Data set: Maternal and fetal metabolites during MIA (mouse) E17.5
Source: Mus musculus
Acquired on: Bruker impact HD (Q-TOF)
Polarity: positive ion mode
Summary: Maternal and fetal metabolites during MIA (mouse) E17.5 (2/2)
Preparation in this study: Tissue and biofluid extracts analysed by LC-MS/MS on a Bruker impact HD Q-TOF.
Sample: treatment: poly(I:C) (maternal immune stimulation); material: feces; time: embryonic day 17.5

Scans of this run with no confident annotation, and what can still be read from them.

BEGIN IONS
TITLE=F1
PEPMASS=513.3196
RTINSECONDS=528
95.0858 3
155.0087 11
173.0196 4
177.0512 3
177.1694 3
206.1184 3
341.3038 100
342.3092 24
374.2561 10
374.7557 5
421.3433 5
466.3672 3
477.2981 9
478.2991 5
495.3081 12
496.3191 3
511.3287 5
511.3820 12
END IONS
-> Probably LPG 18:0, C24H49O9P, as [M+H]+.
Peak formulas, by exact mass: 495.3081 C24H48O8P+ | 477.2981 C24H46O7P+ | 341.3038 C21H41O3+ | 155.0087 C3H8O5P+

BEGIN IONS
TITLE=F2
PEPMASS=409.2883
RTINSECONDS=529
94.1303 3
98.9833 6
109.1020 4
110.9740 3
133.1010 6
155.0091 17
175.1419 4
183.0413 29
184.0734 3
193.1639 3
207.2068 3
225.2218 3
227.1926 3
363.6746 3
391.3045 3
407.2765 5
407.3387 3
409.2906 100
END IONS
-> By mass alone: 133.1010 C10H13+.

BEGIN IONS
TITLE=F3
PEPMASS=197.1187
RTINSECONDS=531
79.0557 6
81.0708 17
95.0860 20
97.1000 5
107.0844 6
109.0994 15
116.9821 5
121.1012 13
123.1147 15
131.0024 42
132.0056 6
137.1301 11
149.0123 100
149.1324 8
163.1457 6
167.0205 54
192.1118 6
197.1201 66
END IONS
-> By mass alone: 149.1324 C11H17+, 121.1012 C9H13+, 95.0860 C7H11+.

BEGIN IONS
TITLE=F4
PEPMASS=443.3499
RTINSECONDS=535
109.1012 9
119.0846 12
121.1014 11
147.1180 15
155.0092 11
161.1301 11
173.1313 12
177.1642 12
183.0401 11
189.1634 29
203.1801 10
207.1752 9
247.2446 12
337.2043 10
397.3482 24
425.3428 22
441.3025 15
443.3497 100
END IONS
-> By mass alone: 173.1313 C13H17+, 121.1014 C9H13+, 119.0846 C9H11+, 109.1012 C8H13+.

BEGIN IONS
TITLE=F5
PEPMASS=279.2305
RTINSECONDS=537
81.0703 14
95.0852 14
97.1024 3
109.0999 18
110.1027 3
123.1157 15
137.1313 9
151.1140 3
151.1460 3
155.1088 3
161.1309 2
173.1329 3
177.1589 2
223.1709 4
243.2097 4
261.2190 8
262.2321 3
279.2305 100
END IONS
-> Probably FA 18:3, C18H30O2, as [M+H]+.
Peak formulas, by exact mass: 279.2305 C18H31O2+ precursor | 261.2190 C18H29O+ | 243.2097 C18H27+ | 161.1309 C12H17+ | 137.1313 C10H17+ | 123.1157 C9H15+ | 109.0999 C8H13+ | 95.0852 C7H11+ | 81.0703 C6H9+

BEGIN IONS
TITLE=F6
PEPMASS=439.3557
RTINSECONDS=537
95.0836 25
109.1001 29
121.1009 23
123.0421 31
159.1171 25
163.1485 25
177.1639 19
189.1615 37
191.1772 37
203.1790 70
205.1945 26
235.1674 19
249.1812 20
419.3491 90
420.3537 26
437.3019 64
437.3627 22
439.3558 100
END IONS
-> The ion is C30H47O2+. This scan alone may not settle the call.

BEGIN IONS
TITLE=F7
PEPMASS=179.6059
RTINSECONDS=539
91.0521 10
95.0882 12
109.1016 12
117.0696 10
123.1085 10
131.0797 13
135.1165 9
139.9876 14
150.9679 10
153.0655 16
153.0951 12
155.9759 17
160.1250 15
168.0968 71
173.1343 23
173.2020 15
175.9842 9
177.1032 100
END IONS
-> No confident match or formula.

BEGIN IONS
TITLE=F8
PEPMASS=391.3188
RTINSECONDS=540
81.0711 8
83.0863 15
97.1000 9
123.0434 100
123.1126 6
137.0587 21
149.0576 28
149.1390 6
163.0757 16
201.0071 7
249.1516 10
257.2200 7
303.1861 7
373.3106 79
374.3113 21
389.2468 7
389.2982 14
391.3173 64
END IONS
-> The ion is C25H43O3+. This scan alone may not settle the call.

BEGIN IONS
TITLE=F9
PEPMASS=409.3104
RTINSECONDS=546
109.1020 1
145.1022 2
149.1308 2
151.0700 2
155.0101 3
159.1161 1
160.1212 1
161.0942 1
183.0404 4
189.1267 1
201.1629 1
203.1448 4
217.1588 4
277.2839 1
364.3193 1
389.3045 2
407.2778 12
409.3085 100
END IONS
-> Losses from the precursor: HF to 389.3045. By mass alone: 159.1161 C12H15+.

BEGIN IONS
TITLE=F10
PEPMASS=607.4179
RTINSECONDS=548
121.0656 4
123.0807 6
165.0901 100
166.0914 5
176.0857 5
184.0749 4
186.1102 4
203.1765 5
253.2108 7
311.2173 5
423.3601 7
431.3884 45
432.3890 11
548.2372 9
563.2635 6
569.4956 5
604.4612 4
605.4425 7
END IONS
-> Likely formula C35H58O8 ([M+H]+, ion C35H59O8+). Class: Prenol lipids.
Peak formulas, by exact mass: 431.3884 C29H51O2+ | 423.3601 C30H47O+ | 165.0901 C10H13O2+ | 123.0807 C8H11O+

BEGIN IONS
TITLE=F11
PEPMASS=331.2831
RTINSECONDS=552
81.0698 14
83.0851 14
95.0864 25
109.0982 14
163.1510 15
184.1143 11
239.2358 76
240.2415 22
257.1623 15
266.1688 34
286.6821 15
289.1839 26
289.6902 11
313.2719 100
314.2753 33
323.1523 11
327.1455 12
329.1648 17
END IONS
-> The ion is C19H39O4+. Some main peaks are unassigned, so the spectrum may be mixed.

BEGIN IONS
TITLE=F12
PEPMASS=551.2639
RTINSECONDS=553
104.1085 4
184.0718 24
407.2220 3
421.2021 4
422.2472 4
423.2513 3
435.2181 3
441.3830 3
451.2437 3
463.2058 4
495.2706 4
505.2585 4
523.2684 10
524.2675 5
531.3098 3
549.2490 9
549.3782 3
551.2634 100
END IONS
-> Losses from the precursor: CO to 523.2684, CH2O2 to 505.2585.

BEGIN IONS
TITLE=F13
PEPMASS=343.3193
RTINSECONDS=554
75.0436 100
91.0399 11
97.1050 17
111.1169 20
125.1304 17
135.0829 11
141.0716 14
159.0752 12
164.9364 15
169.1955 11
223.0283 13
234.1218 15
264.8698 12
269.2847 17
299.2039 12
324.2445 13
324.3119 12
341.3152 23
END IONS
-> A weak lead: MG O-18:1, C21H42O3, [M+H]+. Some main peaks are unassigned, so the spectrum may be mixed.

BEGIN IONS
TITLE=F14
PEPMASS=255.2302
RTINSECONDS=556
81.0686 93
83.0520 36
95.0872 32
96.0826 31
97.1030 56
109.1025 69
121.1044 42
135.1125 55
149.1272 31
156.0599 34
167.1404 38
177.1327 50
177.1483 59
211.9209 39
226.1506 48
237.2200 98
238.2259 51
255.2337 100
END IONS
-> Ion formula probably C16H31O2+. Some main peaks are unassigned, so the spectrum may be mixed.

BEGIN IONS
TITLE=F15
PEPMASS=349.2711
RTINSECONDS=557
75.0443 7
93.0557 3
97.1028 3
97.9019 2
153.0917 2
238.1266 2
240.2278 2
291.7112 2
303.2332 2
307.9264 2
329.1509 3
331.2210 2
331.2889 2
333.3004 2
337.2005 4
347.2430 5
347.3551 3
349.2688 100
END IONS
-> The ion is C20H38NaO3+. Another ion of the same compound would help confirm this.
